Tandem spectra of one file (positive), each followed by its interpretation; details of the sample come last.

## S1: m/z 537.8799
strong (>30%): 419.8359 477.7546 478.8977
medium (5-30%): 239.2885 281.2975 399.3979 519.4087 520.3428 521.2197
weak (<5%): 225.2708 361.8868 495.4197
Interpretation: Likely inorganic or metal-containing ion. A better scan would help confirm this. Confidence 0.78. tR 27.1 min.

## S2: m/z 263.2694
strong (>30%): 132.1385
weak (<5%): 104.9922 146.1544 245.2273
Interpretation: Best ion formula, uncertain: C14H35N2O2+. Confidence 0.74. tR 27.2 min.
Assigned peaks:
  132.1385 C7H18NO+

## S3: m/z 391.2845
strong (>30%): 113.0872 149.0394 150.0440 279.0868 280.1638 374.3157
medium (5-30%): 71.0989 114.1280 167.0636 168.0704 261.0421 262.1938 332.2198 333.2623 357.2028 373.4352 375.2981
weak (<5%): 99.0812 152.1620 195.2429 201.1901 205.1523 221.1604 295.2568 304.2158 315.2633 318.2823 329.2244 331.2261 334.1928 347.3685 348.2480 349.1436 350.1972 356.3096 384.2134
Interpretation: The ion is C24H39O4+. A better scan would help confirm this. Much of the strong signal is not assigned to this ion. tR 27.3 min.

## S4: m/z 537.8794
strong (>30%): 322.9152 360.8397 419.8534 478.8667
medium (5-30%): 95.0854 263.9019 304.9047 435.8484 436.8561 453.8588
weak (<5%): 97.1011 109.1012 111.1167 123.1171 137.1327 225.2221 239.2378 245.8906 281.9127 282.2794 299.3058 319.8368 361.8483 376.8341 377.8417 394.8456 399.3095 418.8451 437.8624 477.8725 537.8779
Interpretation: Likely inorganic or metal-containing ion. Confidence 0.80. tR 27.3 min.

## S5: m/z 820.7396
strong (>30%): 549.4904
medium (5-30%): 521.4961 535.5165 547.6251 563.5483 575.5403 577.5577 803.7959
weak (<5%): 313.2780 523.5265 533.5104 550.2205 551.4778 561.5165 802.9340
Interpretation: The ion is C51H98NO6+. tR 27.3 min.

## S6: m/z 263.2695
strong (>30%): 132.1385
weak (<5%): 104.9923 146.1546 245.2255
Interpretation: Best ion formula, uncertain: C14H35N2O2+. Confidence 0.74. tR 27.4 min.
Assigned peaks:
  132.1385 C7H18NO+

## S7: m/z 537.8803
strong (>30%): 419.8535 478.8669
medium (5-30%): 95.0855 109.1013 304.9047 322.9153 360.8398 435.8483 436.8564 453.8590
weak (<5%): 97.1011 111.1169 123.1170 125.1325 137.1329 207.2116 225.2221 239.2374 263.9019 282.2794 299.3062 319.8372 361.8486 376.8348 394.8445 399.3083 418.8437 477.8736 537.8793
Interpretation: Likely inorganic or metal-containing ion. Confidence 0.80. tR 27.4 min.

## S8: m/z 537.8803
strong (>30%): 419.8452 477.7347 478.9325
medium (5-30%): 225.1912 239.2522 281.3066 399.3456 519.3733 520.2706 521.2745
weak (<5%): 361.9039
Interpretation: Likely inorganic or metal-containing ion. A better scan would help confirm this. Confidence 0.78. tR 27.4 min.

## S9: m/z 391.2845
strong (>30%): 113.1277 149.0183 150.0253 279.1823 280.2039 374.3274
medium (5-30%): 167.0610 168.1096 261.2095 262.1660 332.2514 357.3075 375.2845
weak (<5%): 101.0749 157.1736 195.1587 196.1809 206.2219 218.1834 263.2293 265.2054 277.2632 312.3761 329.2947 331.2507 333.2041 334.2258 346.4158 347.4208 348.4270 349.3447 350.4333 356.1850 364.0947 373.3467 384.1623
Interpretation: Best ion formula, uncertain: C24H39O4+. Much of the strong signal is not assigned to this ion. tR 27.5 min.

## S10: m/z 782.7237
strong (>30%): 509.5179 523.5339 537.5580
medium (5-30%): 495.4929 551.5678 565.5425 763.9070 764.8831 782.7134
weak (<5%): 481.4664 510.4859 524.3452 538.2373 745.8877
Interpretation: The ion is C48H96NO6+. A better scan would help confirm this. Confidence 0.98. tR 27.5 min.

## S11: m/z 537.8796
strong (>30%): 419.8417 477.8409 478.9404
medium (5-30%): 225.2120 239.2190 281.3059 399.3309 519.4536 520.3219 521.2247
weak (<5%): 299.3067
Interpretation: Likely inorganic or metal-containing ion. A better scan would help confirm this. Confidence 0.78. tR 27.7 min.

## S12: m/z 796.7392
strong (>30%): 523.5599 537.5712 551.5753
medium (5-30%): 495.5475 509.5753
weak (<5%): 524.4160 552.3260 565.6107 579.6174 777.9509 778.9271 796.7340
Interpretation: Best ion formula, uncertain: C49H98NO6+. Much of the strong signal is not assigned to this ion. tR 27.7 min.

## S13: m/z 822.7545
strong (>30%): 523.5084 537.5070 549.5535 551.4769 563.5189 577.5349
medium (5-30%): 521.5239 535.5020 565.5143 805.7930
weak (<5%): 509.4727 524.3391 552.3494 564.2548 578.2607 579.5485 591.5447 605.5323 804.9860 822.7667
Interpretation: The ion is C51H100NO6+. A better scan would help confirm this. Much of the strong signal is not assigned to this ion. tR 27.7 min.

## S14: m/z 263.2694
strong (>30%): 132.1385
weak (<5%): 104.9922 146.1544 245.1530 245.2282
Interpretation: Best ion formula, uncertain: C14H35N2O2+. Confidence 0.74. tR 27.7 min.
Assigned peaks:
  132.1385 C7H18NO+

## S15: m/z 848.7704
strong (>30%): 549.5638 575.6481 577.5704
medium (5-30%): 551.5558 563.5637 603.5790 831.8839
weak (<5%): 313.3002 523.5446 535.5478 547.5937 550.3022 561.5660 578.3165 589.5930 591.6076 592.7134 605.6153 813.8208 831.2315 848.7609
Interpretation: The ion is C53H102NO6+. A better scan would help confirm this. tR 27.8 min.

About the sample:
Acquired on: LTQ Velos ETD
Method: LC-MS/MS lipidomics positive mode
Run type: blank
Dataset: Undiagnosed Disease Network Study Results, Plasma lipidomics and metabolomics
